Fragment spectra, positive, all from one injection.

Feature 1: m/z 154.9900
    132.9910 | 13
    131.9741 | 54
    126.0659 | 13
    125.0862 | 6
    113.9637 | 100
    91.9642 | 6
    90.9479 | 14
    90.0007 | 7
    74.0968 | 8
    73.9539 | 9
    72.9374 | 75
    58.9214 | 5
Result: Reads as inorganic or metal-containing ion. (p = 0.80). RT = 704 s

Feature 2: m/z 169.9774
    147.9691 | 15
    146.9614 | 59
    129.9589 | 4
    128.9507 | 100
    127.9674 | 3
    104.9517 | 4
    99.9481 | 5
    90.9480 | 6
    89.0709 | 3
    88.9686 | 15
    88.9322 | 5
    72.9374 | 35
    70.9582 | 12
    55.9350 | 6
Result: Reads as inorganic or metal-containing ion. (p = 0.80). RT = 698 s

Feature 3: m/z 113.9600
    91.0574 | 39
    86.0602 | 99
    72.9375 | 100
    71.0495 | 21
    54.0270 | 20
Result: Reads as inorganic or metal-containing ion. A better scan would help confirm this. (p = 0.78). RT = 711 s

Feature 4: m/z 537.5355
    299.3055 | 20 <C18H39N2O+>
    283.2823 | 13
    282.3077 | 3
    282.2784 | 100 <C18H36NO+>
    282.2469 | 3
    281.2937 | 29
Result: [M+H]+ of C34H68N2O2; a weak lead is N-[2-(hexadecanoylamino)ethyl]hexadecanamide, CCCCCCCCCCCCCCCC(=O)NCCNC(=O)CCCCCCCCCCCCCCC or something close to it. Class: Fatty Acyls. (p = 0.51). RT = 711 s.
Structure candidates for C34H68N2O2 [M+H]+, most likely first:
- N-[2-(hexadecanoylamino)ethyl]hexadecanamide, CCCCCCCCCCCCCCCC(=O)NCCNC(=O)CCCCCCCCCCCCCCC: 0.40
- other: 0.60

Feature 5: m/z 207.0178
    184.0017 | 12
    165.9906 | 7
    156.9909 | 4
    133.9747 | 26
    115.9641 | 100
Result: Reads as inorganic or metal-containing ion. (p = 0.80). RT = 708 s

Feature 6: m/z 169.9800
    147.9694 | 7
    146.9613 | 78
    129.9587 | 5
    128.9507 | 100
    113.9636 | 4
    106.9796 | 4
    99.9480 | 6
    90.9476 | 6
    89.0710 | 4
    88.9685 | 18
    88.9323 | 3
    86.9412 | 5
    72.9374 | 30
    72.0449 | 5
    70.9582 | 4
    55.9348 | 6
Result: Reads as inorganic or metal-containing ion. (p = 0.80). RT = 709 s

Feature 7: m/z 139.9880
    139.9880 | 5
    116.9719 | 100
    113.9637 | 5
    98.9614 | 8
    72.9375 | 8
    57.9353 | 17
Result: Reads as inorganic or metal-containing ion. (p = 0.80). RT = 700 s

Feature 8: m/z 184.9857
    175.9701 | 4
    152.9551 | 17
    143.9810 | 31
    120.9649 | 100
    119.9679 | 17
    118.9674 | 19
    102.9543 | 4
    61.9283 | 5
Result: Reads as inorganic or metal-containing ion. (p = 0.80). RT = 705 s

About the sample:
Acquired on: Q Exactive
Study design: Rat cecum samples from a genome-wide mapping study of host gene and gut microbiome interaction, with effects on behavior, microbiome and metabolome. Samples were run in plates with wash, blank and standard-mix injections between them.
Run type: blank
Method: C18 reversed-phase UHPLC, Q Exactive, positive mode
Data set: SEED - Rat Cecum
